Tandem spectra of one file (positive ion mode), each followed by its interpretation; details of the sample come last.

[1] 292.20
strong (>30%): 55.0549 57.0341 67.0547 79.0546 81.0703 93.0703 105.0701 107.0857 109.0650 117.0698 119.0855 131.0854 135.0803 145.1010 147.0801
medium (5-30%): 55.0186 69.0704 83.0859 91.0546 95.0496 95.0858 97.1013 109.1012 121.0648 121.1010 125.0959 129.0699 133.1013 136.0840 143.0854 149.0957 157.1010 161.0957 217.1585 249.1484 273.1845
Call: The ion is C18H27O3+. The selected precursor is its M+1 isotope peak. Confidence 0.97. RT = 241 s

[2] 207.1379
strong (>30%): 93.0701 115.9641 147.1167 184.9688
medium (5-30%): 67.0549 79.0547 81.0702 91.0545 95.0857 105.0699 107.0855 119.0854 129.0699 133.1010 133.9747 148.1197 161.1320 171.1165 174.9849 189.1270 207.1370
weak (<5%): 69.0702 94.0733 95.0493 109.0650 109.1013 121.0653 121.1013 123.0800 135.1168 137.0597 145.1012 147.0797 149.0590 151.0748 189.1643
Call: Small ions: 161.1320 C12H17+, 147.1167 C11H15+, 133.1010 C10H13+, 119.0854 C9H11+, 107.0855 C8H11+, 105.0699 C8H9+, 95.0857 C7H11+, 93.0701 C7H9+, 91.0545 C7H7+, 81.0702 C6H9+, 79.0547 C6H7+. Often a marker: 91.0545 (benzyl or tropylium); isomers are possible. No formula scored well. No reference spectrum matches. RT = 243 s

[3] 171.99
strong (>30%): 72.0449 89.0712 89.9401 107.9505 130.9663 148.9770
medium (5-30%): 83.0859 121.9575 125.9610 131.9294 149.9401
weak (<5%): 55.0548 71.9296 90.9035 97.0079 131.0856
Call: Reads as inorganic or metal-containing ion. Confidence 0.80. RT = 244 s

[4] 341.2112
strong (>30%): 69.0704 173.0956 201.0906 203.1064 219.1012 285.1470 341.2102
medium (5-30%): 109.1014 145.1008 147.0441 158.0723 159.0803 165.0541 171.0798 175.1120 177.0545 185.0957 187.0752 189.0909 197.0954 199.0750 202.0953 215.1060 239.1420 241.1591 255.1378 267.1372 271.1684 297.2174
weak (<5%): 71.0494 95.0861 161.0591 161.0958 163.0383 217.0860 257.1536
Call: Small ions: 145.1008 C11H13+, 109.1014 C8H13+, 95.0861 C7H11+, 71.0494 C4H7O+, 69.0704 C5H9+. No formula scored well. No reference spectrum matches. RT = 245 s

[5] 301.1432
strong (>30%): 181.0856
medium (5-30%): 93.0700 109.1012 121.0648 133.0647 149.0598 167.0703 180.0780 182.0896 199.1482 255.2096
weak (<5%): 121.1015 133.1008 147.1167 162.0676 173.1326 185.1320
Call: Small ions: 121.0648 C8H9O+, 109.1012 C8H13+, 93.0700 C7H9+. No formula scored well. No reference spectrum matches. RT = 245 s

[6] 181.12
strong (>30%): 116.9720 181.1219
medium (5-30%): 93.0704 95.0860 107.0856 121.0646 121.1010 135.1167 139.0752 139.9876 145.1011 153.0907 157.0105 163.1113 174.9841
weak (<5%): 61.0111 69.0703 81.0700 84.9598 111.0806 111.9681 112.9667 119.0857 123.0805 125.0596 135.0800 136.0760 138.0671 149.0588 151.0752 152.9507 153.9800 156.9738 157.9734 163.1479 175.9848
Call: Small ions: 136.0760 C8H10NO+, 123.0805 C8H11O+, 121.0646 C8H9O+, 111.0806 C7H11O+, 107.0856 C8H11+, 69.0703 C5H9+. No formula scored well. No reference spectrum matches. RT = 246 s

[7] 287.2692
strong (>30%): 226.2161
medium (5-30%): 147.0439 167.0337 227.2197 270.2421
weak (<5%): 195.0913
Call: No formula scored well. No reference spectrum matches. RT = 247 s

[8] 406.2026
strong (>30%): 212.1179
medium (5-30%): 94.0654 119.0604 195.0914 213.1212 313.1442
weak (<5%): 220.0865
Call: Small ions: 119.0604 C7H7N2+, 94.0654 C6H8N+. No formula scored well. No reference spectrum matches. RT = 249 s

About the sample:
Source: Euphorbiaceae
Mass spectrometer: Q-Exactive Plus
Study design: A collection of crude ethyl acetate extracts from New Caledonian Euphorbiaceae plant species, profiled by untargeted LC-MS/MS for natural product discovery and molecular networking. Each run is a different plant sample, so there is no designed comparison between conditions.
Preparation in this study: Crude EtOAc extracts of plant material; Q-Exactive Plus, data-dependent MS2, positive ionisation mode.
Setting: New Caledonia
Material: plant crude extract
Extract: ethyl acetate
Method: Q-Exactive Plus, ddMS2, positive mode
Project: New Caledonian Euphorbiaceae part1
Keywords: euphorbiaceae, new-caledonia
